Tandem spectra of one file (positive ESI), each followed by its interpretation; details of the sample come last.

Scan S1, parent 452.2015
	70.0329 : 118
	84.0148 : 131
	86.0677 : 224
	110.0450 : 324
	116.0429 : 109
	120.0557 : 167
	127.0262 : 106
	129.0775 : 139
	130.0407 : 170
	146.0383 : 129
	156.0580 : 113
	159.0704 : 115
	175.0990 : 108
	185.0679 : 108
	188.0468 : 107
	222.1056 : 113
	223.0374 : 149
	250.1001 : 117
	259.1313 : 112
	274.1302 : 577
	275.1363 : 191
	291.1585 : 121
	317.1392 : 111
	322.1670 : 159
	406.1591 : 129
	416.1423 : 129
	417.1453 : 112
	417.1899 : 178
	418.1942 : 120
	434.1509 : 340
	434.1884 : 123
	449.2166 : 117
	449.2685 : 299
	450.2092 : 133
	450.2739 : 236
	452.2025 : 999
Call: Losses from the precursor: H2O to 434.1884, C2H6O to 406.1591. Elutes at 3.4 min.

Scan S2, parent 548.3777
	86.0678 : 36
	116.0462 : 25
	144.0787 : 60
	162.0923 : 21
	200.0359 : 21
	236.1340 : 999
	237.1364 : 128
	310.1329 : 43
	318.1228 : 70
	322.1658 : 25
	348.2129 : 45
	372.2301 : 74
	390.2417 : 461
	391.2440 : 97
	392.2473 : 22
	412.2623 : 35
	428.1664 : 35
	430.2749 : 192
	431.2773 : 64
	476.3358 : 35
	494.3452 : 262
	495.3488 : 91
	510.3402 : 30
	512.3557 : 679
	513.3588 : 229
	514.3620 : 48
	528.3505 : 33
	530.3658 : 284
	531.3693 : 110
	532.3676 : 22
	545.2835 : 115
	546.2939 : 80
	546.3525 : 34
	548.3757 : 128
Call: Losses from the precursor: H2O to 530.3658, 2 H2O to 512.3557, 3 H2O to 494.3452. Elutes at 3.5 min.

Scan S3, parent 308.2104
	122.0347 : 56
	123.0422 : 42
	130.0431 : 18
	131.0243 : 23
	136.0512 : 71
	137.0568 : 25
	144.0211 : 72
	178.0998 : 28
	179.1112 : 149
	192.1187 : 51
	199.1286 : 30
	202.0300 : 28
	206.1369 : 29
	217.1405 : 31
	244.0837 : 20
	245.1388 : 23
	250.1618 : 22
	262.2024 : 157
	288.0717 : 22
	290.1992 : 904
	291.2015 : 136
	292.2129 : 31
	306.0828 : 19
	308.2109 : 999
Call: Ranked ion formulas (unconfirmed): C13H31N3O3P+ (44% of fragment height). Losses from the precursor: H2O to 290.1992. Elutes at 3.5 min.

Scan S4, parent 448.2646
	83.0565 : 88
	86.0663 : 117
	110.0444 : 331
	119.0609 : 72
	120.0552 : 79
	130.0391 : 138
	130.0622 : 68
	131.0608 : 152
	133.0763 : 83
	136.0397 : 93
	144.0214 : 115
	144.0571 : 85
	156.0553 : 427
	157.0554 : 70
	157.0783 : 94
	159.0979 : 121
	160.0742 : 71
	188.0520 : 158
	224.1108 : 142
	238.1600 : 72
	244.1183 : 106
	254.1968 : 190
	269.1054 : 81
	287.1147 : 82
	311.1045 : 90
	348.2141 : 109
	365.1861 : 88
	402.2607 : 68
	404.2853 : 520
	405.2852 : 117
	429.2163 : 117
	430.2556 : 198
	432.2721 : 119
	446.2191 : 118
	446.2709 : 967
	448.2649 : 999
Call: Fragments with one fitting formula: 156.0553 C9H6N3+, 133.0763 C8H9N2+, 131.0608 C8H7N2+, 130.0391 C7H4N3+, 120.0552 C6H6N3+, 119.0609 C7H7N2+. Elutes at 3.5 min.

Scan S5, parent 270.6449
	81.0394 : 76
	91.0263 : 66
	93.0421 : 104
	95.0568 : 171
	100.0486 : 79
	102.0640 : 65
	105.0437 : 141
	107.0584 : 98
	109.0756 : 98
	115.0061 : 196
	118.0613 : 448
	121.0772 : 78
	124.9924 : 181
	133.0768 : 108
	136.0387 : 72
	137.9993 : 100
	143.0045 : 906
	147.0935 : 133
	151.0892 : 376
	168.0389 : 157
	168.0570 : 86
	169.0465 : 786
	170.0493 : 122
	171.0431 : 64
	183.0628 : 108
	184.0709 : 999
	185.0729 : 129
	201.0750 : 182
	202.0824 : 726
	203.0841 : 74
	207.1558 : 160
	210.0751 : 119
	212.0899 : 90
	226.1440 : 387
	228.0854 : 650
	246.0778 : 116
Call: No confident match or formula. Elutes at 3.6 min.

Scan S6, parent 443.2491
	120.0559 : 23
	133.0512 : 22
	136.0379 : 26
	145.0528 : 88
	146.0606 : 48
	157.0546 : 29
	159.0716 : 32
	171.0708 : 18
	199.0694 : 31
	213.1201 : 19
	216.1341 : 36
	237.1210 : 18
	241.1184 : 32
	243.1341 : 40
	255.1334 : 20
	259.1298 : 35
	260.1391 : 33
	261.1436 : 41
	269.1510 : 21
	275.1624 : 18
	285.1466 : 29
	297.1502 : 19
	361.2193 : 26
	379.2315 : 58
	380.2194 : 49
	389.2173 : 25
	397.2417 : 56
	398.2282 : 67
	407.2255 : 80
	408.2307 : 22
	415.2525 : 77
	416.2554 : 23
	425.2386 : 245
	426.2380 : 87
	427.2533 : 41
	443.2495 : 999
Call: Losses from the precursor: H2O to 425.2386, CO to 415.2525, 2 H2O to 407.2255, CH3NO to 398.2282. Elutes at 3.7 min.

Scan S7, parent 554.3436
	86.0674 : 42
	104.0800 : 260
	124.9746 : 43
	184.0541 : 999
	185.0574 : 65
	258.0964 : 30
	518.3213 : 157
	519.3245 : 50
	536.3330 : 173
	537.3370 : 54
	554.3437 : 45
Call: Losses from the precursor: H2O to 536.3330, 2 H2O to 518.3213. Elutes at 3.7 min.

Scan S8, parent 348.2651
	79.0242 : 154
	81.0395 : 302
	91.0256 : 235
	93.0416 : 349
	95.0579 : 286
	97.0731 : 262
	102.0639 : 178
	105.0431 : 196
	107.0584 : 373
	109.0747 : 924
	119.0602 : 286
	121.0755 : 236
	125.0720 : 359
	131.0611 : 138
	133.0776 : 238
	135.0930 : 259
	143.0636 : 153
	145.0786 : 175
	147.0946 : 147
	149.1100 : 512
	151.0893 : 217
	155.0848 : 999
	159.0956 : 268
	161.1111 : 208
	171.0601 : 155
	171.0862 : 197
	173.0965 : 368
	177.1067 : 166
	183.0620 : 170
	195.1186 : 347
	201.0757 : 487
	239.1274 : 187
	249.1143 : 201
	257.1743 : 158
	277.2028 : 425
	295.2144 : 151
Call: Best ion formula, uncertain: C20H34N3O2+. Another ion of the same compound would help confirm this. Much of the strong signal is not assigned to this ion. Elutes at 3.8 min.

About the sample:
Source given for the study: Several mushrooms species
MS platform: impact HD
Study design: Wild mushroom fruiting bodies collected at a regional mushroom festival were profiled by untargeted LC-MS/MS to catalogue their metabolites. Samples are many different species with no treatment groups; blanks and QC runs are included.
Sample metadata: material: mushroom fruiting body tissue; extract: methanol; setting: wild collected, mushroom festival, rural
Study: Mount Pisgah Mushrooms 2019 Samples
